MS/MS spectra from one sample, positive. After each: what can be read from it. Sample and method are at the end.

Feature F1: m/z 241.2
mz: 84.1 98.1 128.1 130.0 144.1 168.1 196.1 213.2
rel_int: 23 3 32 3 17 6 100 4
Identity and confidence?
The ion is C12H21N2O3+. A better scan would help confirm this. It comes off at 1.3 min.

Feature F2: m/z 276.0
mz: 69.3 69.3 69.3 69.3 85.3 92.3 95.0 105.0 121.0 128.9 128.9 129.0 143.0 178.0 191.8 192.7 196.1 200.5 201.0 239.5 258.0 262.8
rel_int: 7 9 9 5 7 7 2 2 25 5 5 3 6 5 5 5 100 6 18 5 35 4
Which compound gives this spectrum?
C9H10NO7S+; most likely C9H9NO7S as [M+H]+. No structure assigned. A better scan would help confirm this. It comes off at 2.7 min.
Candidates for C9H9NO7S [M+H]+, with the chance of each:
13% 4-Hydroxyhippuric acid sulfate, O=C(O)CNC(=O)c1cccc(OS(=O)(=O)O)c1
87% none of these

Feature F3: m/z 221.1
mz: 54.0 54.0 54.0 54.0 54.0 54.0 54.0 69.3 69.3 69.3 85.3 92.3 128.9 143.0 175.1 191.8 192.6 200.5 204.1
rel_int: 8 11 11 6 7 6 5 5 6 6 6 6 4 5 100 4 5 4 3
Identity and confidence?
C11H13N2O3+; most likely C11H12N2O3 as [M+H]+. No structure assigned. A better scan would help confirm this. It comes off at 2.2 min.
Candidates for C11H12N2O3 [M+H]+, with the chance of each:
19% 5-hydroxy-l-tryptophan, NC(Cc1c[nH]c2ccc(O)cc12)C(=O)O
3% Oxindolylalanine, NC(CC1C(=O)Nc2ccccc21)C(=O)O
78% none of these

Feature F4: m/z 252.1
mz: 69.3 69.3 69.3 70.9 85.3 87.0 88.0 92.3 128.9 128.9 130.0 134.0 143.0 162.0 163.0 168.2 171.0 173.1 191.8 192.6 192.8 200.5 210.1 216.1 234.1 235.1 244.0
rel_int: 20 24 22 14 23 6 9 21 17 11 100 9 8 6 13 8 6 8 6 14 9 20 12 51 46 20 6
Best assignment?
The ion is C9H18NO5S+. A better scan would help confirm this. It comes off at 1.7 min.

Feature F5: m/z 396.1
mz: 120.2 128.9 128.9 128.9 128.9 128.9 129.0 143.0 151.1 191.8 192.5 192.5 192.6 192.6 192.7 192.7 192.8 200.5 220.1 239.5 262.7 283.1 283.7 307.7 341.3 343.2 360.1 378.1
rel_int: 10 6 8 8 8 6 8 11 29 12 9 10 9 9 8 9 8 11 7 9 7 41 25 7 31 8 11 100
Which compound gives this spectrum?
Ion formula probably C15H26NO11+. A better scan would help confirm this. It comes off at 1.8 min.

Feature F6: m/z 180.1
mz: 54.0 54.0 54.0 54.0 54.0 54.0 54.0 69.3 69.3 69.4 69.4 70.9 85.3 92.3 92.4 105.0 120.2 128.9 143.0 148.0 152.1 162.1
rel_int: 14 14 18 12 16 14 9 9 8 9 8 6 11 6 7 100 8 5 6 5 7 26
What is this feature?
Ion formula probably C9H10NO3+. A better scan would help confirm this. It comes off at 2.0 min.

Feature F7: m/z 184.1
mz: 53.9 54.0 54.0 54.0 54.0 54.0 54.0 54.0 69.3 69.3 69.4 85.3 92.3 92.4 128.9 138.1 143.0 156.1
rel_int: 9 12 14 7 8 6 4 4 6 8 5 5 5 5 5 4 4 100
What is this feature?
C9H14NO3+; most likely C9H13NO3 as [M+H]+. No structure assigned. A better scan would help confirm this. It comes off at 1.9 min.

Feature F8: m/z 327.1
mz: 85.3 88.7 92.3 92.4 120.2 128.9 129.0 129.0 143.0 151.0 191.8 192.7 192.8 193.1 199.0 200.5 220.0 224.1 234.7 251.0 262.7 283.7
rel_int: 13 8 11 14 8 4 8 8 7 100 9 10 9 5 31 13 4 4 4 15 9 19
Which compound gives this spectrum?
Ion formula probably C12H16NaO9+. A better scan would help confirm this. It comes off at 3.2 min.

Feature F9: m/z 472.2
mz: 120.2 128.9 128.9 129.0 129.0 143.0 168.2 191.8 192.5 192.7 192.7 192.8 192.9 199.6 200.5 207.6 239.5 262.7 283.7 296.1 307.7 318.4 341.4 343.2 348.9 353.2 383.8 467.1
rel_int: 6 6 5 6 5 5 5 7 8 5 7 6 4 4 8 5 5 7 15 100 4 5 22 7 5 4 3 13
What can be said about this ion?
Ion formula probably C21H30NO11+. A better scan would help confirm this. It comes off at 2.7 min.

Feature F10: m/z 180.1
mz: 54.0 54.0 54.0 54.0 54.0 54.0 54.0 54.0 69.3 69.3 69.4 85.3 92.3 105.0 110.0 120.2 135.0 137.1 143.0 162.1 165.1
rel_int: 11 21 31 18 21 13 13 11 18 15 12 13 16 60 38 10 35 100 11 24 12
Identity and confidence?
The ion is C7H10N5O+. A better scan would help confirm this. It comes off at 2.7 min.

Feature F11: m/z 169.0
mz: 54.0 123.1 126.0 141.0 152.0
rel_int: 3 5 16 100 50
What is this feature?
Likely Uric acid, O=c1[nH]c(=O)c2[nH]c(O)nc2[nH]1 (C5H4N4O3, [M+H]+). A better scan would help confirm this. It comes off at 1.3 min.
Candidates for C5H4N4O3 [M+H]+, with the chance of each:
78% Uric acid, O=c1[nH]c(=O)c2[nH]c(O)nc2[nH]1
3% 2,4-dihydro-1H-pyrazolo[4,3-d]pyrimidine-3,5,7-trione, O=c1[nH]c(=O)c2[nH][nH]c(=O)c2[nH]1
19% none of these

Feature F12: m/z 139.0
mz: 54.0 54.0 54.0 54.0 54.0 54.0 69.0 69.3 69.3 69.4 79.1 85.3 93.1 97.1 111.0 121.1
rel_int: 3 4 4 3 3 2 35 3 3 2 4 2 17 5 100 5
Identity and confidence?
Ion formula probably C6H3O4+. A better scan would help confirm this. It comes off at 2.1 min.

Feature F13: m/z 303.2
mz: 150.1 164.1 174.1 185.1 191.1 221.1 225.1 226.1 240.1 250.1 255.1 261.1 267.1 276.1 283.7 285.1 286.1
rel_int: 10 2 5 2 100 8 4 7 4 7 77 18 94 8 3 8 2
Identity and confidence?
C14H19N6O2+; most likely C14H18N6O2 as [M+H]+. No structure assigned. A better scan would help confirm this. It comes off at 2.4 min.
Candidates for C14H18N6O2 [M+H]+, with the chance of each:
25% Nc1nc(NC2CC2)c2ncn(C=C3CC3(CO)CO)c2n1
4% C=CCNc1nc(N)nc2c1ncn2C=C1CC1(CO)CO
71% none of these

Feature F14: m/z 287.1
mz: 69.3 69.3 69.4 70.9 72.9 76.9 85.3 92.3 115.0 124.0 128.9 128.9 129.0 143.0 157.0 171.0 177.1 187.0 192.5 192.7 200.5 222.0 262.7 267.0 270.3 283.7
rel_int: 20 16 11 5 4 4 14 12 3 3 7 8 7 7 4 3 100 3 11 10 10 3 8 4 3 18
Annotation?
Ion formula probably C9H21O6P2+. A better scan would help confirm this. It comes off at 2.9 min.

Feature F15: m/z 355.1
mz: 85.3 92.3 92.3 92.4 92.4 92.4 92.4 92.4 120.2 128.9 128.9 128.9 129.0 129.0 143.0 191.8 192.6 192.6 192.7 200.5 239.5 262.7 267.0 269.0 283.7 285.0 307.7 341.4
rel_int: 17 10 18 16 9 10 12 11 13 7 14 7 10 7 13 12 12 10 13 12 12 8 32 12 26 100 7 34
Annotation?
Reads as siloxane background ion. A better scan would help confirm this. It comes off at 2.8 min.

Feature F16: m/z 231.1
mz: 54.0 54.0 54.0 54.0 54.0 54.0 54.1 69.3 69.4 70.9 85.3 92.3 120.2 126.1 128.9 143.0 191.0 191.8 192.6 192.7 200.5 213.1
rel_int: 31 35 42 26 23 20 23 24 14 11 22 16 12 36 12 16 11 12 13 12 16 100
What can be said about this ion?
The ion is C10H19N2O4+. A better scan would help confirm this. It comes off at 2.2 min.

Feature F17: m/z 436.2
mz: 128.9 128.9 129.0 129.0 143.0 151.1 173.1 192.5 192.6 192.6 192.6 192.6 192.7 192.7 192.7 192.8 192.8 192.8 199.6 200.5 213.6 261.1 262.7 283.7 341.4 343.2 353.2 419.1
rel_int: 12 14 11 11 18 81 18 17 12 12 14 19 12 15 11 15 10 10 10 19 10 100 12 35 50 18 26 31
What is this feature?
The ion is C16H30N5O7S+. A better scan would help confirm this. It comes off at 2.0 min.

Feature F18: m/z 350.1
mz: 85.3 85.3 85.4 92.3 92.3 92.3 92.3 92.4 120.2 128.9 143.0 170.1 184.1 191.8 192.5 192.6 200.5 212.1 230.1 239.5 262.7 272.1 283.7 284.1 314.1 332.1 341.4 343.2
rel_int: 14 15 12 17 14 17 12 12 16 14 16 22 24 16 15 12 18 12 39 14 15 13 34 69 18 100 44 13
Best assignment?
Ion formula probably C17H20NO7+. A better scan would help confirm this. It comes off at 1.9 min.

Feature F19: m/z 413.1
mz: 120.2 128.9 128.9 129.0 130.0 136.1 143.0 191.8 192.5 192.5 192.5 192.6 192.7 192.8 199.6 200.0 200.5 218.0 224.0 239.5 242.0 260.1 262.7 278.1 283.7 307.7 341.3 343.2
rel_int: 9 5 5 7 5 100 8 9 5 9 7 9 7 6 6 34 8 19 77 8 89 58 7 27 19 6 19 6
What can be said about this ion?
C15H21N6O6S+; most likely C15H20N6O6S as [M+H]+. No structure assigned. A better scan would help confirm this. It comes off at 1.8 min.
Candidates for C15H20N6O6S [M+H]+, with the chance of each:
15% CC(=O)NC(CSCC1OC(n2cnc3c(N)ncnc32)C(O)C1O)C(=O)O (in silico)
85% none of these

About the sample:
Organism or sample type: Homo sapiens
Mass spectrometer: LTQ Orbitrap
This injection: time: 24 h; method: positive ionization, DDA, LTQ Orbitrap; treatment: blueberry (Vaccinium corymbosum) supplement; material: urine
Dataset: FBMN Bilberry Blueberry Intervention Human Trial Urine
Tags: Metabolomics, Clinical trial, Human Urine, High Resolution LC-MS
